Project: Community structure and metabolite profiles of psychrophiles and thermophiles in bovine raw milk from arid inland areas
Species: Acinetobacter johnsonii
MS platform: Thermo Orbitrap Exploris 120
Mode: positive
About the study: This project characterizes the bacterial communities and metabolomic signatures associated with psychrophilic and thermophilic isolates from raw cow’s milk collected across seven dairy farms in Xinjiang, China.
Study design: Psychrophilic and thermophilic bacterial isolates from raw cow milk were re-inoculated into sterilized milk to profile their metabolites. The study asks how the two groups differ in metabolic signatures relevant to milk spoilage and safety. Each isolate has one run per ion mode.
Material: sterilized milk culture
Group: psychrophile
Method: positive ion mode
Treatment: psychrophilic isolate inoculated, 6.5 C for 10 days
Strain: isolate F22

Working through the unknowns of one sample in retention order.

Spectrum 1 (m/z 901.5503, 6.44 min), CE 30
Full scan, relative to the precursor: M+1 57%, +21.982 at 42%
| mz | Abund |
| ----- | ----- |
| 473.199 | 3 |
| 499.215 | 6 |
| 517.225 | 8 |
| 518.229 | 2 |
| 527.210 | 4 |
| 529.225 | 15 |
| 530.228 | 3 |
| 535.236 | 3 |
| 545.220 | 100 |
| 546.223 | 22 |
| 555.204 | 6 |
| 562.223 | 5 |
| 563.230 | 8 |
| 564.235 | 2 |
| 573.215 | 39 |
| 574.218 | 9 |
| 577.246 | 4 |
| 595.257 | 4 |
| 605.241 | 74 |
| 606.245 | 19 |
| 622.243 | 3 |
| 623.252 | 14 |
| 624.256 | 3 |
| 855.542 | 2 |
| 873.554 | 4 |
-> Likely formula C55H72N4O7 ([M+H]+, ion C55H73N4O7+). Class: Tetrapyrroles and derivatives. Estimated probability 0.82.
Chance of each structure for C55H72N4O7 [M+H]+: C=Cc1c(C)c2cc3nc(c4c5[nH]c(cc6nc(cc1[nH]2)C(C=O)=C6CC)c(C)c5C(=O)C4(O)C(=O)OC)C(CCC(=O)OCC=C(C)CCCC(C)CCCC(C)CCCC(C)C)C3C, p=0.30; other, p=0.70

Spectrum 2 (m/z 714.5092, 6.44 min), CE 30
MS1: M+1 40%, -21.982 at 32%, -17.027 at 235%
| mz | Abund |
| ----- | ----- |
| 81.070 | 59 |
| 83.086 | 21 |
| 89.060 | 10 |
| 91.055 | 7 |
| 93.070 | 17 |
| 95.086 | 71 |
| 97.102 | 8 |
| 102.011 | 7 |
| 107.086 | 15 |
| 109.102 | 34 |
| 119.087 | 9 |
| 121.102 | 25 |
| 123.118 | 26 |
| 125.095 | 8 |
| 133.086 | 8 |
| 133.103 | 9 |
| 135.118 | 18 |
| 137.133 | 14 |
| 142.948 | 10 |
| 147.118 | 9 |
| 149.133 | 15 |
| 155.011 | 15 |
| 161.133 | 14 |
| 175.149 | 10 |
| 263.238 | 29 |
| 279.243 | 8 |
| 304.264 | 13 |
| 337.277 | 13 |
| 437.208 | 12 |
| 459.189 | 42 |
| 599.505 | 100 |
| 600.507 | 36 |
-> Tentative composition C39H73NO8P+. Class: Glycerophospholipids. Estimated probability 0.86.

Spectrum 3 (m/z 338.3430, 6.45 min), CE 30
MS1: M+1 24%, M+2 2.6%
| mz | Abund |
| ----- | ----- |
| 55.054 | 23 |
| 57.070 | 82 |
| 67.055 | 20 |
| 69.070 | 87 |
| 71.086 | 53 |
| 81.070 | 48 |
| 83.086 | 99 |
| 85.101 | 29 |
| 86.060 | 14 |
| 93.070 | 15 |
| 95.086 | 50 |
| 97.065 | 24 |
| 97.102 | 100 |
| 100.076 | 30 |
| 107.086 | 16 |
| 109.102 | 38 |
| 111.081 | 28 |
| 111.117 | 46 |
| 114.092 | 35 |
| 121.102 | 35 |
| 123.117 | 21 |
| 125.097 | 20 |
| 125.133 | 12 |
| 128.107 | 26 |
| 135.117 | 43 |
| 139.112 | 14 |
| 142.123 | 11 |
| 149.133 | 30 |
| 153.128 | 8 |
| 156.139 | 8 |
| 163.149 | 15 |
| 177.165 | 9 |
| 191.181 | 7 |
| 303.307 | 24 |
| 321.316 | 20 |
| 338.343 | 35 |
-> Precursor loses NH3 to 321.316, H2O + NH3 to 303.307. Likely formula C22H43NO ([M+H]+, ion C22H44NO+). Class: Fatty Acyls. Estimated probability 0.95.

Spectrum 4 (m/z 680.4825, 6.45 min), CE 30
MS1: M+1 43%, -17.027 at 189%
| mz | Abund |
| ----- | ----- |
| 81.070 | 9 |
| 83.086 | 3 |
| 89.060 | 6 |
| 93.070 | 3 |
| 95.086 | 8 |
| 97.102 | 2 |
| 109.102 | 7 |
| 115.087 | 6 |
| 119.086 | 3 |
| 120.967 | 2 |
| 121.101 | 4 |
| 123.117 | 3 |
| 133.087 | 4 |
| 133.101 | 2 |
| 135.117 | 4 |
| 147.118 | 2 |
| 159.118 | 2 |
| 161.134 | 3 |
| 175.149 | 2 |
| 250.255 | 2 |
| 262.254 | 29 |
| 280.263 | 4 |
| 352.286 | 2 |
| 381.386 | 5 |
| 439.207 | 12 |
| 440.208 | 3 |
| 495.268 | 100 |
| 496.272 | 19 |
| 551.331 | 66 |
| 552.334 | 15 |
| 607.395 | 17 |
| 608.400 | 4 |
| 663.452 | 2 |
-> Tentative composition C42H67NO4P+. Another ion of the same compound would help confirm this. Estimated probability 0.81.

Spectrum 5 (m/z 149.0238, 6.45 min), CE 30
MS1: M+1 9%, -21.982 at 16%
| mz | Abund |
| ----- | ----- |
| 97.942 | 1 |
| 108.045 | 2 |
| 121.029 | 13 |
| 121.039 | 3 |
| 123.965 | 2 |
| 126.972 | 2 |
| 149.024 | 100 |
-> Precursor loses CO to 121.029. Tentative composition C8H5O3+. Estimated probability 0.85.

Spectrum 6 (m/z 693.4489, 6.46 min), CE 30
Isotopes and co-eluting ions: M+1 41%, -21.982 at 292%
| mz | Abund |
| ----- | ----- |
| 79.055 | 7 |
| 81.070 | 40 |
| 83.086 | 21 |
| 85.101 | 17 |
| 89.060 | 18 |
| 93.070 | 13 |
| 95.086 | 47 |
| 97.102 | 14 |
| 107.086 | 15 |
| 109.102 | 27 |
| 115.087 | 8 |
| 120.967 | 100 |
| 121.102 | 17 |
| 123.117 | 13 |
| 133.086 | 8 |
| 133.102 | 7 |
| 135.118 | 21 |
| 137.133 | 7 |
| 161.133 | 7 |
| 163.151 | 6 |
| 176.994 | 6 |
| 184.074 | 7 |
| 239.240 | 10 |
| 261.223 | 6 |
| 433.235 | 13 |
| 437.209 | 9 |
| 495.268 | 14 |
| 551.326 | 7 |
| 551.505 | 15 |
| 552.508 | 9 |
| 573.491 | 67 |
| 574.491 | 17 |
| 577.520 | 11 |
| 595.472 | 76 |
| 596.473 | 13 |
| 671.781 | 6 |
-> Precursor loses H3PO4 to 595.472. Composition C37H67NaO8P+; not identified further. Class: Glycerophospholipids. Estimated probability 0.98.

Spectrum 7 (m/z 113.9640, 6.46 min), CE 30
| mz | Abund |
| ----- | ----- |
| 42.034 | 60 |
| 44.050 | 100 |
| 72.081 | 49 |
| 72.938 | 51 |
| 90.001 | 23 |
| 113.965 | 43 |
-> Formula: undetermined. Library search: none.

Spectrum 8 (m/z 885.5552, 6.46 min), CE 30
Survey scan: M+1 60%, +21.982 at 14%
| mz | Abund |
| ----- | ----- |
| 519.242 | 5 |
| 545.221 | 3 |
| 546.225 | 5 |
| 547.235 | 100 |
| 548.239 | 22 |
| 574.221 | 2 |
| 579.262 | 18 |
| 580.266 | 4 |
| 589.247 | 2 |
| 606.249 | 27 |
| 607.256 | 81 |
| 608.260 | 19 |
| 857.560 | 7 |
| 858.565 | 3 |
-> Likely formula C55H72N4O6 ([M+H]+, ion C55H73N4O6+). Class: Tetrapyrroles and derivatives. Estimated probability 0.89.
Chance of each structure for C55H72N4O6 [M+H]+: C=CC1=C(C)C2=NC1=CC1=NC(=C(CC)C1=CO)C=c1[nH]c3c(c1C)C(=O)C(C(=O)OC)C=3C1=NC(=C2)C(C)C1CCC(=O)OCC=C(C)CCCC(C)CCCC(C)CCCC(C)C, p=0.30; C=CC1=C(C)C2=NC1=CC1=NC(=CC3=NC4=C(C5=NC(=C2)C(C)C5CCC(=O)OCC=C(C)CCCC(C)CCCC(C)CCCC(C)C)C(O)(C(=O)OC)C(=O)C4=C3C)C(CC)=C1C, p=0.07; C=CC1=C2C=C3N=C(C=c4[nH]c5c(c4C)C(=O)C(C(=O)OC)C=5C4=NC(=CC(=N2)C1=CO)C(C)C4CCC(=O)OCC=C(C)CCCC(C)CCCC(C)CCCC(C)C)C(CC)=C3C, p=0.04; other, p=0.59

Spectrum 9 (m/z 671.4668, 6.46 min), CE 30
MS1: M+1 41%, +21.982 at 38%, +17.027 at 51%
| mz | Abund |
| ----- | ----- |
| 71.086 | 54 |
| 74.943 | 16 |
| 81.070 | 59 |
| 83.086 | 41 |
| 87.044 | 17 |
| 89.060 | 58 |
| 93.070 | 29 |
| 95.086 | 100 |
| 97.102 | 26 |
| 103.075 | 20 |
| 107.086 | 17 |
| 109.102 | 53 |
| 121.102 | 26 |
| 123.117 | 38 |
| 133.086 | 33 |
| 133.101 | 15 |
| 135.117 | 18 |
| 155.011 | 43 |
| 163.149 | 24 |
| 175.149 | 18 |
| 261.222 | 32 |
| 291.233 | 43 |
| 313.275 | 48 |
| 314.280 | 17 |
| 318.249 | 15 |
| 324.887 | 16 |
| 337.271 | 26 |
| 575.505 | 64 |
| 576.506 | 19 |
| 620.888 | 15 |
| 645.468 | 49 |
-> Probably PA 34:3, C37H67O8P, as [M+H]+. A better scan would help confirm this. Estimated probability 0.84.

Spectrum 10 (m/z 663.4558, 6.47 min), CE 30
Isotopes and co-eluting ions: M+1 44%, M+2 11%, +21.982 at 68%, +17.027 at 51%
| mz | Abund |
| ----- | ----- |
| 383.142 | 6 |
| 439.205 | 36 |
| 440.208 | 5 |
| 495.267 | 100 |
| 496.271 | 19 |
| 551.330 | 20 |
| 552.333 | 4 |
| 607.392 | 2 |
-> Likely Tris(2,4-di-tert-butylphenyl)phosphate, CC(C)(C)c1ccc(OP(=O)(Oc2ccc(C(C)(C)C)cc2C(C)(C)C)Oc2ccc(C(C)(C)C)cc2C(C)(C)C)c(C(C)(C)C)c1 (C42H63O4P, [M+H]+). Class: Organic phosphoric acids and derivatives. Estimated probability 0.83.
Chance of each structure for C42H63O4P [M+H]+: Tris(2,4-di-tert-butylphenyl)phosphate, CC(C)(C)c1ccc(OP(=O)(Oc2ccc(C(C)(C)C)cc2C(C)(C)C)Oc2ccc(C(C)(C)C)cc2C(C)(C)C)c(C(C)(C)C)c1, p=0.83; other, p=0.17

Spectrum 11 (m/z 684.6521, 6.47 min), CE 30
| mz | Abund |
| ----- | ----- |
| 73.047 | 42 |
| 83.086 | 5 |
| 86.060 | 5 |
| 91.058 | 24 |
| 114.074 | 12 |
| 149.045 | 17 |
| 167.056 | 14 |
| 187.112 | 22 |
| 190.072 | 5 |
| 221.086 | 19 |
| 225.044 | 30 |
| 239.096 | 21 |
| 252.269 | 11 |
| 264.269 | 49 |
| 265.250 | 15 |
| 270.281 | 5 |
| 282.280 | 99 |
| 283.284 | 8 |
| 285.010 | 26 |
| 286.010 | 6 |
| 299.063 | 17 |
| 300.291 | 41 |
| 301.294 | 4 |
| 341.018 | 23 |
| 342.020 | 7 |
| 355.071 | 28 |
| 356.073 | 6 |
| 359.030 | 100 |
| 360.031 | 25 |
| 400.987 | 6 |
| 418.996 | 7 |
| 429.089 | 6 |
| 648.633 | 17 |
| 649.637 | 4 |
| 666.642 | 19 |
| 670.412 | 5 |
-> Composition C42H86NO5+; not identified further. The spectrum may be mixed.

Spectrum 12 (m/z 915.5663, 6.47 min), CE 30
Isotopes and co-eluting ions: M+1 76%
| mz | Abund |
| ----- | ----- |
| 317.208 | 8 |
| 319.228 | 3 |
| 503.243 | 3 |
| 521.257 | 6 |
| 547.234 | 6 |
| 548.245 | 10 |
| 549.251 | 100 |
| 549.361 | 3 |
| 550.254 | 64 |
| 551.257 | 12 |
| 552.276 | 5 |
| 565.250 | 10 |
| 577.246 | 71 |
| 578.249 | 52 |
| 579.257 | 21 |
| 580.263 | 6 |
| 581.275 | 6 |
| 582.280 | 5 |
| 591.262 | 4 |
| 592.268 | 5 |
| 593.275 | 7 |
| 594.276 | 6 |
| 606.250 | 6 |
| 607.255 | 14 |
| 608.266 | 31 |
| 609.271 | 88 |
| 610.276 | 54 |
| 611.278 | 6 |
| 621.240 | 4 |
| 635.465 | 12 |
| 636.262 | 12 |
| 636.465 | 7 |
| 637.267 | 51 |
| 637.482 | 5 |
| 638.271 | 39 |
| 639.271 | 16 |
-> Tentative composition C56H75N4O7+. Estimated probability 0.59.

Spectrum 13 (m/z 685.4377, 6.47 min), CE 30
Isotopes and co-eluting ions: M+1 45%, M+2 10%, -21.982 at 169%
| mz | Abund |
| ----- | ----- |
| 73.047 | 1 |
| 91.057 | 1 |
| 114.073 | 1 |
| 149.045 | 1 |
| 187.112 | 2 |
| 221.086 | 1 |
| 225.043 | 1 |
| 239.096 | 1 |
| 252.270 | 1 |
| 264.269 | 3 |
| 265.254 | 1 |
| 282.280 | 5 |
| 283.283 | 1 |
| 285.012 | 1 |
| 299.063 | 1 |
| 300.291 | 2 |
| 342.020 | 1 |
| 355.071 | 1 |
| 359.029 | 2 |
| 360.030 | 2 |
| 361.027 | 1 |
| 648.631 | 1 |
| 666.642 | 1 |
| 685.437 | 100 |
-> Likely siloxane background ion. Estimated probability 0.95.

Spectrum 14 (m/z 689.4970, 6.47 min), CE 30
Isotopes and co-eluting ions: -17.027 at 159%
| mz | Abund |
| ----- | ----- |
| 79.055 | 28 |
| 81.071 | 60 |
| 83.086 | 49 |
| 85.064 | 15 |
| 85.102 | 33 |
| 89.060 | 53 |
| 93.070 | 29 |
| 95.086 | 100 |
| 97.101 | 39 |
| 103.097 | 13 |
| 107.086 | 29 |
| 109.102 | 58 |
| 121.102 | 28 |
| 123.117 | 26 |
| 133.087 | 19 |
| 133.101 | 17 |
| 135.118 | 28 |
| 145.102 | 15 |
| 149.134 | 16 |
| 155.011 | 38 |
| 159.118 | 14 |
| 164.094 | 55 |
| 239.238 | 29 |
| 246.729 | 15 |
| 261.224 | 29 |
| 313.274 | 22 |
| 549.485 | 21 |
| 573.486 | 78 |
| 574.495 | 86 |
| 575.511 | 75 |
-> Probably PA 34:3, C37H67O8P, as [M+NH4]+. What was isolated is the M+1 isotope of that ion. Estimated probability 0.73.

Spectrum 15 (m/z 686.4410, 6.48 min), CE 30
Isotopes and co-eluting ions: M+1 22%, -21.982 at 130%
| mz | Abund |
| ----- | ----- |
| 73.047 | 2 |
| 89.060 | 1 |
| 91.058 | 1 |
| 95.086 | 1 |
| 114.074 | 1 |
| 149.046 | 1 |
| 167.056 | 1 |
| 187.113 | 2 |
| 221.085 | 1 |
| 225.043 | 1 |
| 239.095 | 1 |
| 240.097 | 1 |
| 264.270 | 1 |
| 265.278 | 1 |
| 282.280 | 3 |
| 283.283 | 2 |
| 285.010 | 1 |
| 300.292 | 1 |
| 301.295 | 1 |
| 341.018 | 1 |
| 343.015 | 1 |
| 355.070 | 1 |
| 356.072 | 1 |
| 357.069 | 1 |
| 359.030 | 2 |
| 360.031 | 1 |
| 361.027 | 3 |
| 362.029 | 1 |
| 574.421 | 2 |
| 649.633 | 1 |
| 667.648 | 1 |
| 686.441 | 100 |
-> By mass alone: 95.086 C7H11+, 89.060 C4H9O2+. Formula: undetermined. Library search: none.

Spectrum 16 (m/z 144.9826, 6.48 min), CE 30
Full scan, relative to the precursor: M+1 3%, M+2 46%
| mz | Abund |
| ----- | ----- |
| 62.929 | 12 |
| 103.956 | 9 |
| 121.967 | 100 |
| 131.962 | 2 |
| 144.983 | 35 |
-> Likely inorganic or metal-containing ion. Estimated probability 0.80.
